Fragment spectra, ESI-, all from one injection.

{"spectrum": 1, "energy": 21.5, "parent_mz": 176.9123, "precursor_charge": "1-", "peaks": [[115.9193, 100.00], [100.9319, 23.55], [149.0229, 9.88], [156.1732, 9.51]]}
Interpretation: Likely inorganic or metal-containing ion. Observed at 33.3 min.

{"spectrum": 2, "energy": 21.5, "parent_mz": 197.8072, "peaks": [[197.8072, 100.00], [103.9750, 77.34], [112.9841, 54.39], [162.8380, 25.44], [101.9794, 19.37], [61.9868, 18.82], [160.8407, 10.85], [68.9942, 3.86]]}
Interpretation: Likely inorganic or metal-containing ion. The spectrum may be mixed. Observed at 33.4 min.

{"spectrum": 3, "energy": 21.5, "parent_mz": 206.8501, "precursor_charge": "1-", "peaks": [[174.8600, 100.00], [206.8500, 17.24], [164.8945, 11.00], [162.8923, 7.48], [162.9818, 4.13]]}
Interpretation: Likely inorganic or metal-containing ion. Observed at 33.4 min.

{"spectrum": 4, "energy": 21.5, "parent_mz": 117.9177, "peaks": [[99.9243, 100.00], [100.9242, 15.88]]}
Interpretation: Likely inorganic or metal-containing ion. A better scan would help confirm this. The spectrum may be mixed. Observed at 33.4 min.

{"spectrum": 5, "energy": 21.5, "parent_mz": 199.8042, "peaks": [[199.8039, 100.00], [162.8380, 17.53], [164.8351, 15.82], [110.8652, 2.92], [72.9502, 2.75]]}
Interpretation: Likely inorganic or metal-containing ion. Observed at 33.3 min.

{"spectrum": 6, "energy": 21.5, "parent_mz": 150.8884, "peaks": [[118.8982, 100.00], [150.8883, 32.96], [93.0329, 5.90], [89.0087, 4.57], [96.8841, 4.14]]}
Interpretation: Likely inorganic or metal-containing ion. Observed at 33.4 min.

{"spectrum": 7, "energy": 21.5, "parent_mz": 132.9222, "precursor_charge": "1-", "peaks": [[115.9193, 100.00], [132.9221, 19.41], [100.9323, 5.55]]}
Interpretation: Likely inorganic or metal-containing ion. A better scan would help confirm this. Observed at 33.3 min.

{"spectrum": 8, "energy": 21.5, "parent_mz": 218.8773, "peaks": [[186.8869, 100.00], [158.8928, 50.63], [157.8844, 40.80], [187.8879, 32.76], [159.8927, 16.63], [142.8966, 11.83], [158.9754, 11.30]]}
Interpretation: Likely inorganic or metal-containing ion. Observed at 33.4 min.

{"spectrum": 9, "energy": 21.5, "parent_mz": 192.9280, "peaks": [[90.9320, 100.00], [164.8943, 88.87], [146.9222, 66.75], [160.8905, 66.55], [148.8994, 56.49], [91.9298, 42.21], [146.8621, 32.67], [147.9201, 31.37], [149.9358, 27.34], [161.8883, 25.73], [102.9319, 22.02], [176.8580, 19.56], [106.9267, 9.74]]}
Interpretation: Likely inorganic or metal-containing ion. The spectrum may be mixed. Observed at 33.3 min.

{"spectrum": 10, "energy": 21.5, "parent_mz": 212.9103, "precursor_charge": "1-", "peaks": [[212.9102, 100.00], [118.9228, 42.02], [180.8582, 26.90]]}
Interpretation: Likely inorganic or metal-containing ion. Observed at 33.3 min.

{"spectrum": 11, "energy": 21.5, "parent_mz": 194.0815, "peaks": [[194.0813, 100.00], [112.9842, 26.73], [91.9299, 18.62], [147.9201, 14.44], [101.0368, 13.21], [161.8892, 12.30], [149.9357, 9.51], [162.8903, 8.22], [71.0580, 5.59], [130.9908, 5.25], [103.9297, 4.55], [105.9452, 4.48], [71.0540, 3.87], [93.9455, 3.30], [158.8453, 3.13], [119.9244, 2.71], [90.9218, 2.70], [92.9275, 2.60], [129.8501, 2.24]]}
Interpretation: Likely inorganic or metal-containing ion. A better scan would help confirm this. The spectrum may be mixed. Observed at 33.3 min.

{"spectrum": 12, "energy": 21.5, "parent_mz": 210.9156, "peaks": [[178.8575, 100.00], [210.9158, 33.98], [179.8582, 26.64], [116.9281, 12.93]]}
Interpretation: Likely inorganic or metal-containing ion. The spectrum may be mixed. Observed at 33.4 min.

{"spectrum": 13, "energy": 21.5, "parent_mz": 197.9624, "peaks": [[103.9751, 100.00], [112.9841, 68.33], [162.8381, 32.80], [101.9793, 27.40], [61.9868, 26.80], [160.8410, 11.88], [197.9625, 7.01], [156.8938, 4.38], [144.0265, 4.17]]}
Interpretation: Likely inorganic or metal-containing ion. Observed at 33.4 min.

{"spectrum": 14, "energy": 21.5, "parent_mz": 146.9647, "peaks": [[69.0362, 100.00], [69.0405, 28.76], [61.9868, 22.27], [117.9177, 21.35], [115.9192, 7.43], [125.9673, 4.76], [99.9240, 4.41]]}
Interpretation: Likely inorganic or metal-containing ion. A better scan would help confirm this. The spectrum may be mixed. Observed at 33.3 min.

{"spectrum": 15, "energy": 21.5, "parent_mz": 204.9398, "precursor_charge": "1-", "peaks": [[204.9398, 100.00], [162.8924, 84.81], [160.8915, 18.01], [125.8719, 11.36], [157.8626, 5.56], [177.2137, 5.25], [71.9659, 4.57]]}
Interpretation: Likely inorganic or metal-containing ion. Observed at 33.4 min.

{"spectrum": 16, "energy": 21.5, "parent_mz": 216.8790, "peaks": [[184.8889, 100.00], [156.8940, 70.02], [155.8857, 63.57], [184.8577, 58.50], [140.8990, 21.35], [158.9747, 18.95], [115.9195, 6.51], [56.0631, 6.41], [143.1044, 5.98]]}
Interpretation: Likely inorganic or metal-containing ion. Observed at 33.3 min.

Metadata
Sample origin: Solanum lycopersicum
MS platform: Thermo Q Exactive Plus Orbitrap
Treatment: hypoxia (48 h waterlogging)
Strain: Moneymaker
Material: roots
Method: C30 reversed phase, negative mode
Extract: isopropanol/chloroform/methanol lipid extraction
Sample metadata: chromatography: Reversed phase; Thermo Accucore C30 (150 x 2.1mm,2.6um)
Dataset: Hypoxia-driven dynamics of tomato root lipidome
